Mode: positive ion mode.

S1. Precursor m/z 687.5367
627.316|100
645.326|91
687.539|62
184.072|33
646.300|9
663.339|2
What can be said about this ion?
Tentative composition C38H76N2O6P+. A better scan would help confirm this. Much of the strong signal is not assigned to this ion. RT 290 s.

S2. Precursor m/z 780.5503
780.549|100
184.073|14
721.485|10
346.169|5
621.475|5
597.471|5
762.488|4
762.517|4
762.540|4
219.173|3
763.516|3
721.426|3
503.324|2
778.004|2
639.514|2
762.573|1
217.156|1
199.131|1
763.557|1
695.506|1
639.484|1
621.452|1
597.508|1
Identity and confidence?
Neutral losses: H2O to 762.540. Fragment formulas: 762.540 C44H77NO7P+, 219.173 C15H23O+, 184.073 C5H15NO4P+. Probably PC 36:5, C44H78NO8P, as [M+H]+. RT 274 s.

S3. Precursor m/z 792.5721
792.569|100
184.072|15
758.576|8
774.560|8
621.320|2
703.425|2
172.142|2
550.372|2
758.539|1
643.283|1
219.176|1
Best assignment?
Main product ions: 774.560 C42H81NO9P+, 219.176 C15H23O+, 184.072 C5H15NO4P+. Probably PC 34:1;O2, C42H82NO10P, as [M+H]+. RT 282 s.

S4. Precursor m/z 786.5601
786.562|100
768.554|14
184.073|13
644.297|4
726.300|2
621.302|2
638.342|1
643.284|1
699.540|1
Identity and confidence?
Neutral losses: H2O to 768.554. Tentative composition C43H81NO9P+. RT 284 s.

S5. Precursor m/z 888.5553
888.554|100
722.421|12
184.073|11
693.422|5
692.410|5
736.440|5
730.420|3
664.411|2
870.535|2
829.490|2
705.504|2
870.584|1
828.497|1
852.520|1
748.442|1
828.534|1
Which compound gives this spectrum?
Neutral losses: C3H9N to 829.490. Peaks explained: 736.440 C36H67NO12P+, 722.421 C35H65NO12P+, 692.410 C34H63NO11P+, 184.073 C5H15NO4P+. Tentative composition C46H83NO13P+. RT 270 s.

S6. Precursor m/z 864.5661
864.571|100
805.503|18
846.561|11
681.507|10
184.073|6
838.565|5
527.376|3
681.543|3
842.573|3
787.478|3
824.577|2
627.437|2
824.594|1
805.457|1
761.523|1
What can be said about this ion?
Neutral losses: H2O to 846.561. Fragments: 846.561 C46H82NNaO9P+, 805.503 C43H75NaO10P+. Tentative composition C46H84NNaO10P+. RT 275 s.

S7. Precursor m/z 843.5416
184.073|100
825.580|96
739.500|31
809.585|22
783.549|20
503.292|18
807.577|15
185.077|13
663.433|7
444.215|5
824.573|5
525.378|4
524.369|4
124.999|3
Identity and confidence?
C44H80N2O11P+; most likely C44H76NO11P as [M+NH4]+. No structure assigned. RT 316 s.

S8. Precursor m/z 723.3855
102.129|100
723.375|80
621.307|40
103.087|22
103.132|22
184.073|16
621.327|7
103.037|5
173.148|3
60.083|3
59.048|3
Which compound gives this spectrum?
By mass alone: 103.087 C4H11N2O+, 102.129 C6H16N+. RT 294 s.

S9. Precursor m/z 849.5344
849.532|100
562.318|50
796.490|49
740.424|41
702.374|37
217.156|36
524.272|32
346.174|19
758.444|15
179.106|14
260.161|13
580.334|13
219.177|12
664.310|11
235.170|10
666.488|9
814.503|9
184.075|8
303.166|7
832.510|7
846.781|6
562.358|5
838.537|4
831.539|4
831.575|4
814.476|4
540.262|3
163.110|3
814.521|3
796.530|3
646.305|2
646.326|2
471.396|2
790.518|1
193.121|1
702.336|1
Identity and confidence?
Neutral losses: NH3 to 832.510, H2O + NH3 to 814.503. RT 280 s.

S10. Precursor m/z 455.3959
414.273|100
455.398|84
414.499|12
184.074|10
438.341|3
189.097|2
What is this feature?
Tentative composition C30H51N2O+. Another ion of the same compound would help confirm this. RT 260 s.

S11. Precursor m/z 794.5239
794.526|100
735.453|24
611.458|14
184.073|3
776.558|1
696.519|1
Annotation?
Neutral losses: C3H9N to 735.453. Probably PC 34:3;O, C42H78NO9P, as [M+Na]+. RT 269 s.

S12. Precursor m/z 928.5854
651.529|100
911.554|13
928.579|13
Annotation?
A weak lead: PI 40:6, C49H83O13P, [M+NH4]+. RT 350 s.

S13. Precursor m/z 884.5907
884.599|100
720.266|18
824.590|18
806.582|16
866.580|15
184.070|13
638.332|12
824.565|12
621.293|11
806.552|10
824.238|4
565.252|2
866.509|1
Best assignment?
Neutral losses: H2O to 866.580, C6H6 to 806.552. RT 285 s.

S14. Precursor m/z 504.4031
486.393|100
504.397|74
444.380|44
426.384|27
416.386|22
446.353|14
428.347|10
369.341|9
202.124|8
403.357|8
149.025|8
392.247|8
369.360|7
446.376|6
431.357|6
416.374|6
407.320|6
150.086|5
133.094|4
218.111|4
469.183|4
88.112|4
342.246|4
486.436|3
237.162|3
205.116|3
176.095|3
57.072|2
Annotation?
Neutral losses: H2O to 486.393. Formula candidates: C31H54NO4+ (69% of fragment height). Top candidate: [M+H]+ of C31H53NO4. Under C31H54NO4+: assigned ions: 486.393 C31H52NO3+, 444.380 C29H50NO2+, 416.374 C24H50NO4+, 403.357 C27H47O2+. RT 258 s.

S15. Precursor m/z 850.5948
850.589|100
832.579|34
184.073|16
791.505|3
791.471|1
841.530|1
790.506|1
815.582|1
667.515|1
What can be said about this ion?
Main product ions: 832.579 C48H83NO8P+, 184.073 C5H15NO4P+. Probably PC 40:6;O, C48H84NO9P, as [M+H]+. RT 318 s.

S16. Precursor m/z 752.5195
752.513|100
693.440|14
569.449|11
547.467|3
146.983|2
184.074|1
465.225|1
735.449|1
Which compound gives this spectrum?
Composition C40H76NNaO8P+; not identified further. Likely class: Glycerophospholipids. RT 338 s.

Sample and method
Organism or sample type: Homo sapiens
Sample metadata: material: plasma; clinical group: metabolic syndrome; time: visit 1
Data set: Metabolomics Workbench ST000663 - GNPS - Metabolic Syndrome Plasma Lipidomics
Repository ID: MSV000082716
